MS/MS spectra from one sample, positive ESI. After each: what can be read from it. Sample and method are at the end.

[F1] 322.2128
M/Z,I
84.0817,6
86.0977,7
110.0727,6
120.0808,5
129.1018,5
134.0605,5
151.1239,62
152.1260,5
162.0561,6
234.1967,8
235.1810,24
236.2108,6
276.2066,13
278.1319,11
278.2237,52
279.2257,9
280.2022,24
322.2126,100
Ion formula C17H28N3O3+; adduct and structure open. A better scan would help confirm this. Estimated probability 0.91. RT = 159 s.
Annotated peaks: 84.0817: C5H10N+ | 86.0977: C5H12N+ | 120.0808: C8H10N+ | 129.1018: C6H13N2O+ | 134.0605: C8H8NO+ | 151.1239: C9H15N2+ | 162.0561: C9H8NO2+ | 234.1967: C14H24N3+ loss of C3H4O3 | 235.1810: C14H23N2O+ loss of C3H5NO2 | 236.2108: C14H26N3+ loss of C3H2O3 | 276.2066: C16H26N3O+ loss of CH2O2 | 278.2237: C16H28N3O+ loss of CO2 | 280.2022: C15H26N3O2+ loss of C2H2O | 322.2126: precursor

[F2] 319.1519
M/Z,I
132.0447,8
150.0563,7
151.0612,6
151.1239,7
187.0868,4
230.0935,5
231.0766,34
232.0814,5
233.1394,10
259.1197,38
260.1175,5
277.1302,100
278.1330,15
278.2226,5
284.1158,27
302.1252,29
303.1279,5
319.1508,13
Ion formula probably C14H19N6O3+. A better scan would help confirm this. Estimated probability 0.74. RT = 161 s.
Annotated peaks: 132.0447: C8H6NO+ | 150.0563: C8H8NO2+ | 151.0612: C6H7N4O+ | 151.1239: C9H15N2+ | 187.0868: C11H11N2O+ | 230.0935: C12H12N3O2+ loss of C2H7N3O | 231.0766: C12H11N2O3+ loss of C2H8N4 | 233.1394: C12H17N4O+ loss of C2H2N2O2 | 259.1197: C13H15N4O2+ loss of CH4N2O | 277.1302: C13H17N4O3+ loss of CH2N2 | 284.1158: C14H14N5O2+ loss of H2O + NH3 | 302.1252: C14H16N5O3+ loss of NH3 | 319.1508: precursor

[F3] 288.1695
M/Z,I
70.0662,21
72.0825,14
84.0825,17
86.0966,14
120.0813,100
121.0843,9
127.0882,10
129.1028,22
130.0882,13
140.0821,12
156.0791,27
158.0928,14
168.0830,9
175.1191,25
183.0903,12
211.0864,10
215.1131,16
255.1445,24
By mass alone: 130.0882 C6H12NO2+, 127.0882 C6H11N2O+, 86.0966 C5H12N+, 84.0825 C5H10N+, 72.0825 C4H10N+, 70.0662 C4H8N+. Possible markers: 84.0825 (lysine or pipecolate immonium), 70.0662 (proline immonium). Ranked ion formulas (unconfirmed): C16H22N3O2+ (76% of fragment height). RT = 161 s

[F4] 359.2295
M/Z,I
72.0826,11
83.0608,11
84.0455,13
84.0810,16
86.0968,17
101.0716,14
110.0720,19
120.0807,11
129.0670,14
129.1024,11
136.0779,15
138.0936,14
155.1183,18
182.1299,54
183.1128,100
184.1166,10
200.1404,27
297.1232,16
[M+H]+ of C16H30N4O5; a weak lead is Gln-Val-Leu, CC(C)CC(NC(=O)C(NC(=O)C(N)CCC(N)=O)C(C)C)C(=O)O or something close to it. Estimated probability 0.51. RT = 161 s.
Annotated peaks: 72.0826: C4H10N+ | 83.0608: C4H7N2+ | 84.0455: C4H6NO+ | 84.0810: C5H10N+ | 86.0968: C5H12N+ | 101.0716: C4H9N2O+ | 110.0720: C5H8N3+ | 120.0807: C8H10N+ | 129.0670: C5H9N2O2+ | 129.1024: C6H13N2O+ | 155.1183: C8H15N2O+ | 182.1299: C9H16N3O+ | 183.1128: C9H15N2O2+ | 200.1404: C9H18N3O2+
Candidates for C16H30N4O5 [M+H]+, with the chance of each: Gln-Val-Leu, CC(C)CC(NC(=O)C(NC(=O)C(N)CCC(N)=O)C(C)C)C(=O)O 0.37 | Gln-Val-Ile, CCC(C)C(NC(=O)C(NC(=O)C(N)CCC(N)=O)C(C)C)C(=O)O 0.11 | something else 0.52

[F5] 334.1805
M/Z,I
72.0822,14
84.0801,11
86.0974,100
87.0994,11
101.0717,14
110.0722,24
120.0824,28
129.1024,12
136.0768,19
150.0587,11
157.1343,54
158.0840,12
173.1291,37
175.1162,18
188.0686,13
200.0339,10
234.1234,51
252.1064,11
Likely formula C14H27N3O4S ([M+H]+, ion C14H28N3O4S+). A better scan would help confirm this. Estimated probability 0.90. RT = 162 s.
Annotated peaks: 72.0822: C4H10N+ | 84.0801: C5H10N+ | 86.0974: C5H12N+ | 101.0717: C4H9N2O+ | 110.0722: C5H8N3+ | 129.1024: C6H13N2O+ | 136.0768: C8H10NO+ | 150.0587: C5H12NO2S+ | 157.1343: C8H17N2O+ | 173.1291: C8H17N2O2+ | 175.1162: C9H19OS+ | 188.0686: C6H10N3O4+ | 234.1234: C12H16N3O2+ | 252.1064: C13H18NO2S+ loss of CH10N2O2
Candidates for C14H27N3O4S [M+H]+, with the chance of each: Ala-Ile-Met, CCC(C)C(NC(=O)C(C)N)C(=O)NC(CCSC)C(=O)O 0.26 | Ala-Leu-Met, CSCCC(NC(=O)C(CC(C)C)NC(=O)C(C)N)C(=O)O 0.07 | something else 0.67

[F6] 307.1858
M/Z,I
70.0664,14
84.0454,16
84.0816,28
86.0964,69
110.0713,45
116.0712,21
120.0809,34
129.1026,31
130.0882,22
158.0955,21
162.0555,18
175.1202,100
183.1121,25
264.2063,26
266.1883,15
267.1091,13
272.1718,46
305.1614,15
By mass alone: 130.0882 C6H12NO2+, 116.0712 C5H10NO2+, 86.0964 C5H12N+, 84.0816 C5H10N+, 84.0454 C4H6NO+, 70.0664 C4H8N+. Possible markers: 86.0964 (leucine or isoleucine immonium), 84.0816 (lysine or pipecolate immonium), 84.0454 (glutamate or glutamine fragment). Ranked ion formulas (unconfirmed): C13H27N2O6+ (76% of fragment height). RT = 163 s

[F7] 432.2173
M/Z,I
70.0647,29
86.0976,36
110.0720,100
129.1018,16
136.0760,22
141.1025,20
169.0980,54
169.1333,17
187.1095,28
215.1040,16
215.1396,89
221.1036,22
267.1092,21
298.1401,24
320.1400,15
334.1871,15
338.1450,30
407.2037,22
By mass alone: 86.0976 C5H12N+, 70.0647 C4H8N+. Possible markers: 86.0976 (leucine or isoleucine immonium), 70.0647 (proline immonium). RT = 163 s

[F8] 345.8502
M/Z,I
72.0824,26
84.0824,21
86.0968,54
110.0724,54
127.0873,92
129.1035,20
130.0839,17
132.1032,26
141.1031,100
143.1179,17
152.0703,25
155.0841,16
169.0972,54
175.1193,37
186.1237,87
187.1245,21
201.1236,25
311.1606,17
By mass alone: 86.0968 C5H12N+, 84.0824 C5H10N+, 72.0824 C4H10N+. Possible markers: 84.0824 (lysine or pipecolate immonium). RT = 163 s

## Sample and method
Source: Mus musculus
MS platform: maXis
Preparation in this study: Fecal samples extracted with methanol; C18 reversed-phase UHPLC, Bruker maXis Impact, positive polarity LC-MS/MS.
Method: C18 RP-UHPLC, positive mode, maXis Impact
Material: feces
Extract: methanol
Project: SEED Mouse Fecal
Keywords: mouse, fecal, SEED
Accession: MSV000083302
